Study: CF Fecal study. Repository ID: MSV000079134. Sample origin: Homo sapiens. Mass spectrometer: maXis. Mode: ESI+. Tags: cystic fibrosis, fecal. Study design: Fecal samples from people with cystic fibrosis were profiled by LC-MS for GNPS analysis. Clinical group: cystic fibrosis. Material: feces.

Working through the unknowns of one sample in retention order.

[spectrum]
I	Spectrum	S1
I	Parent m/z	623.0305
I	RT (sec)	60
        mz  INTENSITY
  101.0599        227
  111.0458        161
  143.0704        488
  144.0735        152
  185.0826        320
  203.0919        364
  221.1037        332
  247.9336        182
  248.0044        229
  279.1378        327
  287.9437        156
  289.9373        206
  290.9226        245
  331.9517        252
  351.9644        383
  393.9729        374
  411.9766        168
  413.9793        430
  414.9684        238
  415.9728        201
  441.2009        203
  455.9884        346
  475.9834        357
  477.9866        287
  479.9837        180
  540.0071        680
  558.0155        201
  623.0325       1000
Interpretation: Fragments with one fitting formula: 143.0704 C7H11O3+, 101.0599 C5H9O2+. No formula scored well. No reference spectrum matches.

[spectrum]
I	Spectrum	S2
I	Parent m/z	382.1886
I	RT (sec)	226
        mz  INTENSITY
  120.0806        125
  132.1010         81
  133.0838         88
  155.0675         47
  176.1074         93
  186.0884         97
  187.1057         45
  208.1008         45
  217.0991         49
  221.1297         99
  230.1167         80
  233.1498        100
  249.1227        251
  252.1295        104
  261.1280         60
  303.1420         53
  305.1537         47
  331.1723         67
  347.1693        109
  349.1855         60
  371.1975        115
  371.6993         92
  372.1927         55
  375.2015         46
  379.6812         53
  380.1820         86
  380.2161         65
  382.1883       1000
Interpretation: Fragments with one fitting formula: 120.0806 C8H10N+. No formula scored well. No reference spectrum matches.

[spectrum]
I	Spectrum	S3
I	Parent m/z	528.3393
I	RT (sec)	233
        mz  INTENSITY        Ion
  105.0636         69
  110.0693         45
  120.0803         59  C8H10N+
  127.0847         62
  159.0927        119
  173.1272        240 C8H17N2O2+
  174.1314         66
  175.1061         61
  201.1229        313 C9H17N2O3+
  207.1119         45 C11H15N2O2+
  215.1376        229 C10H19N2O3+
  216.1436         60
  228.1300         58 C5H18N5O5+
  229.1527       1000
  230.1592         49 C9H20N5O2+
  247.1110         56 C18H15O+
  270.1410         45 C7H20N5O6+
  300.1914        142 C14H26N3O4+
  301.1930         74
  315.1242         46
  328.2217        104 C16H30N3O4+
  329.2286         51
  330.1552         63 C15H24NO7+
  340.2060         45 C13H30N3O7+
  379.6992         45
  413.1812         48
  508.2205         44
  528.3393         67 C25H46N5O7+ precursor
Interpretation: Tentative composition C25H46N5O7+. Confidence 0.54.
Chance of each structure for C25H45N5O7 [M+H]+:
0.10 CCC(C)C(NC(=O)C1CCCN1C(=O)C(NC(=O)C(NC(=O)C(N)CO)C(C)CC)C(C)C)C(=O)O (in silico)
0.90 none of these

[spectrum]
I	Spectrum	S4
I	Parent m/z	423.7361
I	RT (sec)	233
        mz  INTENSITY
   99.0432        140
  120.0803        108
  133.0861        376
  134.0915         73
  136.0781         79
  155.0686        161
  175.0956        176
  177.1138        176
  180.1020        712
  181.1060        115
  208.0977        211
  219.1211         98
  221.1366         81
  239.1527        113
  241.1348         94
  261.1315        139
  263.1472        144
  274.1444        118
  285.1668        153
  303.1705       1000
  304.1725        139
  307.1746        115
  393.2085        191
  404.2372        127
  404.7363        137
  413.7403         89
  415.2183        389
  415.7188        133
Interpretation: Fragments with one fitting formula: 133.0861 C6H13O3+, 120.0803 C8H10N+. No formula scored well. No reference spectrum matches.

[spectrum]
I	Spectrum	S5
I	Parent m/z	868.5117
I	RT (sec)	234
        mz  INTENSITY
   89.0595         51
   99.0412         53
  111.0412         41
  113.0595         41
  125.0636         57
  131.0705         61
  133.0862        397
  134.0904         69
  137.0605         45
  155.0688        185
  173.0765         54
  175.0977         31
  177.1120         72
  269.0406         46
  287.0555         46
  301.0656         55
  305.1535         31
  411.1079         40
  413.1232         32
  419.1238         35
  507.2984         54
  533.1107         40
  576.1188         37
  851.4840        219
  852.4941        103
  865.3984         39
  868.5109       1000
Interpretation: Losses from the precursor: NH3 to 851.4840. Fragments with one fitting formula: 133.0862 C6H13O3+, 131.0705 C6H11O3+, 89.0595 C4H9O2+. No formula scored well. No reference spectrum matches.

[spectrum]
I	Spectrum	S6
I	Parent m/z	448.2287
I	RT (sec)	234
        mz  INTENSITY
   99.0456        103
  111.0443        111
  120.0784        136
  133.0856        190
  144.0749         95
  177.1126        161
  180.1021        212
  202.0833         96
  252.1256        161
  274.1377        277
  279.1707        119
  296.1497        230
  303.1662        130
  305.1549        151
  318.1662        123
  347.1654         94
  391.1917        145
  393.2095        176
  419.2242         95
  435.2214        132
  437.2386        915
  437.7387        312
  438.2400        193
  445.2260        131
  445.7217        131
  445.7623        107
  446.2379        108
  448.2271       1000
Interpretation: Fragments with one fitting formula: 111.0443 C6H7O2+. No formula scored well. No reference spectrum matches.

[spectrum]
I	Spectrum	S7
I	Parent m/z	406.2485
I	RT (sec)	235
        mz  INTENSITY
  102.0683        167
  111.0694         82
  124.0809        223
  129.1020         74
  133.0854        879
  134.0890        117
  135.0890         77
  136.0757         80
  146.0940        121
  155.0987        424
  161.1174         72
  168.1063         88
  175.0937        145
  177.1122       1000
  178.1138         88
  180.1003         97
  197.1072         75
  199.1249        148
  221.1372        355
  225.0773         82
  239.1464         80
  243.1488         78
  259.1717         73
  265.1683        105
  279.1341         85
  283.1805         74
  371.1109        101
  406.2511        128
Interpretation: Fragments with one fitting formula: 161.1174 C8H17O3+, 136.0757 C8H10NO+. No formula scored well. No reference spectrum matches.

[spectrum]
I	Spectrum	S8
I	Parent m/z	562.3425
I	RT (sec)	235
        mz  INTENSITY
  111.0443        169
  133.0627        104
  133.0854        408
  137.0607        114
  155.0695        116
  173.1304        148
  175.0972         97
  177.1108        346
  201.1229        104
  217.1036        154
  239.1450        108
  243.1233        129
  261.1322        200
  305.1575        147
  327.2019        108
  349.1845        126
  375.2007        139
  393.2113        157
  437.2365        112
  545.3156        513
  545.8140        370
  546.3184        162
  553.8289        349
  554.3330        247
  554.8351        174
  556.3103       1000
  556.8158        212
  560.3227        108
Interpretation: Losses from the precursor: NH3 to 545.3156. Fragments with one fitting formula: 111.0443 C6H7O2+. No formula scored well. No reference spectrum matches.

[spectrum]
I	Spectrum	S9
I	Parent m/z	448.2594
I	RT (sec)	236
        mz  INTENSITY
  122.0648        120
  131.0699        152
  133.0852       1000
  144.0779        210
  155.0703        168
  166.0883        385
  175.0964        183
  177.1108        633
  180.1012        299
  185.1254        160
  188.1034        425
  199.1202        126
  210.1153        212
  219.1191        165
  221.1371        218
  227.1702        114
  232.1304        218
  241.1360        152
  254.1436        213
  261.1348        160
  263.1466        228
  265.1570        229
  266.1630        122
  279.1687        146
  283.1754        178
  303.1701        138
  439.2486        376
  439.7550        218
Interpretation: Fragments with one fitting formula: 155.0703 C8H11O3+. No formula scored well. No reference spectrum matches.

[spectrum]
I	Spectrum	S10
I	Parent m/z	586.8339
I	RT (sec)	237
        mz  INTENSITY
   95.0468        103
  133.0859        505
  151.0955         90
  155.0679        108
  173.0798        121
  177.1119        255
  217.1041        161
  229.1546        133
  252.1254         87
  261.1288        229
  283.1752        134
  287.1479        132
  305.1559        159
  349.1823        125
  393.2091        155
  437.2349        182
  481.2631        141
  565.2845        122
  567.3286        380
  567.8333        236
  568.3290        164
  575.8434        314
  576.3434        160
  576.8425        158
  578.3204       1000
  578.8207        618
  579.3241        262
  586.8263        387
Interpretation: Fragments with one fitting formula: 133.0859 C6H13O3+. No formula scored well. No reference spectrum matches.

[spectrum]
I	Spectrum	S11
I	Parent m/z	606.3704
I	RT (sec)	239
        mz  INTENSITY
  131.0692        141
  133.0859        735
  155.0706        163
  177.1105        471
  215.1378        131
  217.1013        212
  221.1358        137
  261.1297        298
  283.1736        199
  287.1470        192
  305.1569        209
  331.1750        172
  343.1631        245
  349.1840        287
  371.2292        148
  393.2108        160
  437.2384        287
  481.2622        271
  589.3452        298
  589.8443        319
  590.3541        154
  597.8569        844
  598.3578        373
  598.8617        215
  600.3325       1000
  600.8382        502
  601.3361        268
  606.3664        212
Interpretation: Losses from the precursor: NH3 to 589.3452. Fragments with one fitting formula: 155.0706 C8H11O3+, 133.0859 C6H13O3+. No formula scored well. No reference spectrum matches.

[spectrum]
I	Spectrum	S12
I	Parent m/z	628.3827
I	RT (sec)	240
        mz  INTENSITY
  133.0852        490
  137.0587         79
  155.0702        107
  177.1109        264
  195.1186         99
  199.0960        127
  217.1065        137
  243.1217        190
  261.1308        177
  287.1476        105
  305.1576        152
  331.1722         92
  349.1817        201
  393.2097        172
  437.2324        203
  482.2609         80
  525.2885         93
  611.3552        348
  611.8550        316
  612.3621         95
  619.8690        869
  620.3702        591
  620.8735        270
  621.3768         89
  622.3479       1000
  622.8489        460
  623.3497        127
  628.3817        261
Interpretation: Losses from the precursor: NH3 to 611.3552. Fragments with one fitting formula: 155.0702 C8H11O3+. No formula scored well. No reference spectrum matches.

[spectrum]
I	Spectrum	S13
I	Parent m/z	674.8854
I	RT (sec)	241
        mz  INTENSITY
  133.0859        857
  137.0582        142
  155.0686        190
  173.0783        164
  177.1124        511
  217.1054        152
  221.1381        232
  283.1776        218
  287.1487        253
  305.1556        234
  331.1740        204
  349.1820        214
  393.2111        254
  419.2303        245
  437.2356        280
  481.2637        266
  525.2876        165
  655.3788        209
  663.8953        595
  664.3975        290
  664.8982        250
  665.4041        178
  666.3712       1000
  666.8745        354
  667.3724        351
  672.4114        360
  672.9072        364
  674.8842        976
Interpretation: Fragments with one fitting formula: 133.0859 C6H13O3+. No formula scored well. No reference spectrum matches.

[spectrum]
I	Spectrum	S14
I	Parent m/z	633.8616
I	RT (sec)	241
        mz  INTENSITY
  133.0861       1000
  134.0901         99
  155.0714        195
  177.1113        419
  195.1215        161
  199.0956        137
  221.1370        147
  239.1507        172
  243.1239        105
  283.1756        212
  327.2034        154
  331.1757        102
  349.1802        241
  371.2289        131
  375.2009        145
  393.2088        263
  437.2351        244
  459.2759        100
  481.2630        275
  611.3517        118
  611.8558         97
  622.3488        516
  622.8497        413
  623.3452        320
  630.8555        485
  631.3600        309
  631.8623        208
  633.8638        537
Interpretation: Fragments with one fitting formula: 133.0861 C6H13O3+. No formula scored well. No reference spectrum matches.

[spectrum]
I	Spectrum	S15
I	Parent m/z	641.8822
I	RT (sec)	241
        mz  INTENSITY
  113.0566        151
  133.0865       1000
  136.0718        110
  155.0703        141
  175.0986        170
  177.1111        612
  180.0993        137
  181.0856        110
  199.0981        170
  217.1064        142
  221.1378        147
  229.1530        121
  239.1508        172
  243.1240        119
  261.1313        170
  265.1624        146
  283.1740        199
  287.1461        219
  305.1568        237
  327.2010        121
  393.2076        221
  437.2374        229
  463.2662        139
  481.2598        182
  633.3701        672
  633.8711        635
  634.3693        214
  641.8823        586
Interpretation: Fragments with one fitting formula: 155.0703 C8H11O3+, 133.0865 C6H13O3+. No formula scored well. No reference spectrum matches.

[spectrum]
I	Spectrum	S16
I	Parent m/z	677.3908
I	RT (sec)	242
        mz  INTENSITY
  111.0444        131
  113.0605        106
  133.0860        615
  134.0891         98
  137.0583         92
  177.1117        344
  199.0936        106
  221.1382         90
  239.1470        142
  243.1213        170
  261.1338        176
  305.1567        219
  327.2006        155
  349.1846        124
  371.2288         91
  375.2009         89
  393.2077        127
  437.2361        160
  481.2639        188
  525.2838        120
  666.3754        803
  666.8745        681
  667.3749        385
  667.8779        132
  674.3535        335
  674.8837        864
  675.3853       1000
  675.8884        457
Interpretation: Fragments with one fitting formula: 133.0860 C6H13O3+, 111.0444 C6H7O2+. No formula scored well. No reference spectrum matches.

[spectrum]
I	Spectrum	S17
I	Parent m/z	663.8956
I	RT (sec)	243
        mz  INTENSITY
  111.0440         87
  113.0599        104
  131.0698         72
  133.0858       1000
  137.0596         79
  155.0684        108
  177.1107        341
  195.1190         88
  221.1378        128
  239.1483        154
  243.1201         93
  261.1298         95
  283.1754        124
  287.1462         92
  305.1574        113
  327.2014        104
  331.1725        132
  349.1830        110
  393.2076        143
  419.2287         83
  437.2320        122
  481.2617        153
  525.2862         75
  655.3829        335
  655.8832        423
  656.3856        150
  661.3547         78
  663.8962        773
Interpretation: Fragments with one fitting formula: 113.0599 C6H9O2+, 111.0440 C6H7O2+. No formula scored well. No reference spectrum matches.

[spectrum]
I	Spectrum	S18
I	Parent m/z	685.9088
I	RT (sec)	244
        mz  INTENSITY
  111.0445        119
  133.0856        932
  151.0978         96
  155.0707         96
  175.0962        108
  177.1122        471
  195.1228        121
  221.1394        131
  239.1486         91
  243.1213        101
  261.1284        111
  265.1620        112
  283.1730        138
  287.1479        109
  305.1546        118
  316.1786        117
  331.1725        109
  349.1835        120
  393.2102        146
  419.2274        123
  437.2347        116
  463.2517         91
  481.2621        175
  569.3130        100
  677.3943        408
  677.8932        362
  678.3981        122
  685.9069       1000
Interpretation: Fragments with one fitting formula: 155.0707 C8H11O3+, 111.0445 C6H7O2+. No formula scored well. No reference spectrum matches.

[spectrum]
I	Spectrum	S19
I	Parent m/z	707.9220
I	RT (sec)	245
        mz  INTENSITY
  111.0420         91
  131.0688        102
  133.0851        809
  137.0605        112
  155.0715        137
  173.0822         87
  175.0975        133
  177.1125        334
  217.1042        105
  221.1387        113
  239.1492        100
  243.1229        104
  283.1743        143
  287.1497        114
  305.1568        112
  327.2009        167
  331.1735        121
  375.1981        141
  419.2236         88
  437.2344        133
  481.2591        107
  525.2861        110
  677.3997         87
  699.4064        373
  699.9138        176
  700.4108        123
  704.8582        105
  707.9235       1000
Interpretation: No formula scored well. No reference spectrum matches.
